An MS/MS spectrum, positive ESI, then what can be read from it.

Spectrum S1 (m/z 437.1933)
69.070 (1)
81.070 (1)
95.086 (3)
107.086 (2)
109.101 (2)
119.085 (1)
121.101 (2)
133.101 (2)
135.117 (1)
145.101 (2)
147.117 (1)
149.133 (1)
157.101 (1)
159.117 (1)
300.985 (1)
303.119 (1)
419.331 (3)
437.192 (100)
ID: Likely formula C24H30O6 ([M+Na]+, ion C24H30NaO6+). (p = 0.76). Retention time: 489 s. Energy setting: 40.
Peaks: 69.070 C5H9+; 81.070 C6H9+; 95.086 C7H11+; 107.086 C8H11+; 109.101 C8H13+; 119.085 C9H11+; 121.101 C9H13+; 133.101 C10H13+; 135.117 C10H15+; 145.101 C11H13+; 147.117 C11H15+; 149.133 C11H17+; 157.101 C12H13+; 159.117 C12H15+; 437.192 precursor

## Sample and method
Source: Triticum aestivum
Instrument: Thermo Q Exactive HF-X Orbitrap
Sample: extract: 80% methanol; material: grain; strain: Zhengmai 7698; method: positive polarity, C18; chromatography: Reversed phase; Thermo Hypersil GOLD C18 (100 x 2.1mm, 1.9um); sample source: wheat grains
Data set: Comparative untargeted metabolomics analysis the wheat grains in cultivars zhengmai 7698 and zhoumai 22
